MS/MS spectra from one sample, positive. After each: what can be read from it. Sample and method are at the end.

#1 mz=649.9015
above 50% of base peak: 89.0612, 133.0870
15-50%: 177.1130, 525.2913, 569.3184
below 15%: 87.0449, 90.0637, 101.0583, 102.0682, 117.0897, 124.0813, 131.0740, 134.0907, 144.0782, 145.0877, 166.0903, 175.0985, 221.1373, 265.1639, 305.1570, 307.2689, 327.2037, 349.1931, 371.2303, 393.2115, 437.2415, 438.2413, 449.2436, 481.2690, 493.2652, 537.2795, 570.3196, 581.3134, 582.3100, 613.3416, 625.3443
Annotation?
Fragments with one fitting formula: 87.0449 C4H7O2+. RT 4.5 min.

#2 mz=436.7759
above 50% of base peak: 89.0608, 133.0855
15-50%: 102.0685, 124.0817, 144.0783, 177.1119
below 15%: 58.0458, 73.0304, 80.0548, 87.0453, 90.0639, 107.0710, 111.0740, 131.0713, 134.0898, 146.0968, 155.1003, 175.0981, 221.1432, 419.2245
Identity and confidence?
Fragments with one fitting formula: 146.0968 C10H12N+, 131.0713 C6H11O3+, 107.0710 C4H11O3+, 89.0608 C4H9O2+, 87.0453 C4H7O2+. Often a marker: 89.0608 (polyethylene glycol unit); isomers are possible. RT 4.3 min.

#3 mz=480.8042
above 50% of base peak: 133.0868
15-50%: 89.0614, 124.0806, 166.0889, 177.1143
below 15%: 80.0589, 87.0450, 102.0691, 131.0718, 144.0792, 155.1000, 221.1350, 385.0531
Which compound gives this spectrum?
Fragments with one fitting formula: 131.0718 C6H11O3+, 87.0450 C4H7O2+. RT 4.4 min.

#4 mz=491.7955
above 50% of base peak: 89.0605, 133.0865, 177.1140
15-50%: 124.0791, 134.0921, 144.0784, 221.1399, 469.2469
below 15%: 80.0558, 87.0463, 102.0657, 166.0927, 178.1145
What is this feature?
Fragments with one fitting formula: 102.0657 C3H8N3O+, 89.0605 C4H9O2+. Often a marker: 89.0605 (polyethylene glycol unit); isomers are possible. RT 4.4 min.

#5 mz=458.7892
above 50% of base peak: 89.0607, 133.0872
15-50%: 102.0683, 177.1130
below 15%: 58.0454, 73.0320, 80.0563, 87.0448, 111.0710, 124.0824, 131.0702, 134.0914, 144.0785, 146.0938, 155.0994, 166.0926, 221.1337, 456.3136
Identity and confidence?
Fragments with one fitting formula: 89.0607 C4H9O2+, 87.0448 C4H7O2+. Often a marker: 89.0607 (polyethylene glycol unit); isomers are possible. RT 4.3 min.

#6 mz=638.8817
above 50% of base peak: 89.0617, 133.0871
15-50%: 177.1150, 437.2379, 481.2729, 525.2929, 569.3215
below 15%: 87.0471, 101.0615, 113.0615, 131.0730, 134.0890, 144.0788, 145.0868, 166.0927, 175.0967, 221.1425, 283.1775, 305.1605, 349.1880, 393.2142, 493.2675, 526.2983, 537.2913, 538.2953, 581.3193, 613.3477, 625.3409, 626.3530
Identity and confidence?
Fragments with one fitting formula: 145.0868 C7H13O3+. RT 4.5 min.

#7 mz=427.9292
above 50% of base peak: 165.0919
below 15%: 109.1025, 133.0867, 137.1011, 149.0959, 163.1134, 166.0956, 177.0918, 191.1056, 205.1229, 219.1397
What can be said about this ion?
Fragments with one fitting formula: 109.1025 C8H13+. RT 4.5 min.

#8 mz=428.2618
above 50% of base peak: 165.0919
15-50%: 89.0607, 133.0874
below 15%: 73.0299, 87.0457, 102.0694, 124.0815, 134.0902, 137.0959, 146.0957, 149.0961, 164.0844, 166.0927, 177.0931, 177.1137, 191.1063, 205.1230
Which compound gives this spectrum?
Fragments with one fitting formula: 89.0607 C4H9O2+. Often a marker: 89.0607 (polyethylene glycol unit); isomers are possible. RT 4.3 min.

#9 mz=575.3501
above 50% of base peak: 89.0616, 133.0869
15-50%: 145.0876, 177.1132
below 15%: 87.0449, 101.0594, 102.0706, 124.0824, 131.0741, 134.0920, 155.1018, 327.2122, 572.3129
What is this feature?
Fragments with one fitting formula: 87.0449 C4H7O2+. RT 4.4 min.

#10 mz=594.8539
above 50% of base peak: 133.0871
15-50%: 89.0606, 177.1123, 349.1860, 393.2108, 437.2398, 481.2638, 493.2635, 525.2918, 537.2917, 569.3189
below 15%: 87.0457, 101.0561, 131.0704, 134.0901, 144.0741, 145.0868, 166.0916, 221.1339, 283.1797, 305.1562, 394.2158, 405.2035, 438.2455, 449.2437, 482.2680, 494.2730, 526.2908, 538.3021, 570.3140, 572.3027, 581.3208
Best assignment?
Fragments with one fitting formula: 145.0868 C7H13O3+, 89.0606 C4H9O2+. Often a marker: 89.0606 (polyethylene glycol unit); isomers are possible. RT 4.4 min.

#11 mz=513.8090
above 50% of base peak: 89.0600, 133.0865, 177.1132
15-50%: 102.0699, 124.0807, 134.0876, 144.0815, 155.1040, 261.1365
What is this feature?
Fragments with one fitting formula: 144.0815 C10H10N+, 89.0600 C4H9O2+. Often a marker: 89.0600 (polyethylene glycol unit); isomers are possible. RT 4.4 min.

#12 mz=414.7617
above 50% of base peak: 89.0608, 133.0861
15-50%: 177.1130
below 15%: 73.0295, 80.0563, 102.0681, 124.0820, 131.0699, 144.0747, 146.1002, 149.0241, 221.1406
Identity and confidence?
Fragments with one fitting formula: 89.0608 C4H9O2+, 73.0295 C3H5O2+. Often a marker: 89.0608 (polyethylene glycol unit); isomers are possible. RT 4.2 min.

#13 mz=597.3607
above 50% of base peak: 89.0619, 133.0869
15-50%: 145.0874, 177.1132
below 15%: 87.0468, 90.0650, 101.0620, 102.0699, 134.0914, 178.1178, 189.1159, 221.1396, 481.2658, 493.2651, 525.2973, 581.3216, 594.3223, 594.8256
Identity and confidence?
Fragments with one fitting formula: 145.0874 C7H13O3+. RT 4.4 min.

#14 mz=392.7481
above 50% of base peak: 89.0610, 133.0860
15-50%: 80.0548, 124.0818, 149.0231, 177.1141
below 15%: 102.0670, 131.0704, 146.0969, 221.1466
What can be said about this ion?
Fragments with one fitting formula: 146.0969 C10H12N+, 89.0610 C4H9O2+. Often a marker: 89.0610 (polyethylene glycol unit); isomers are possible. RT 4.2 min.

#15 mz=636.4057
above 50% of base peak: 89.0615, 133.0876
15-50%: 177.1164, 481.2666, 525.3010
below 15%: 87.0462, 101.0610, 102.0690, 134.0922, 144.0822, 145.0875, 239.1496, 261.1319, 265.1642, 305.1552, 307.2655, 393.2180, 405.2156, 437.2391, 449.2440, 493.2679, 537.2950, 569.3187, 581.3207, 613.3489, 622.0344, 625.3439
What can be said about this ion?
Fragments with one fitting formula: 145.0875 C7H13O3+, 144.0822 C10H10N+, 101.0610 C5H9O2+. RT 4.5 min.

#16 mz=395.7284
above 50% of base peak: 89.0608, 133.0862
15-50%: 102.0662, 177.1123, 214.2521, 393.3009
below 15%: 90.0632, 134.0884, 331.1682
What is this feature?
Fragments with one fitting formula: 102.0662 C3H8N3O+, 89.0608 C4H9O2+. Often a marker: 89.0608 (polyethylene glycol unit); isomers are possible. RT 4.2 min.

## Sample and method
Source given for the study: food metagenome
Mass spectrometer: maXis
Run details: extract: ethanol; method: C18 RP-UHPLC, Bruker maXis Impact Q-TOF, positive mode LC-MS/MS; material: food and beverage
Data set: Global Foodomics dataset 3500
Accession: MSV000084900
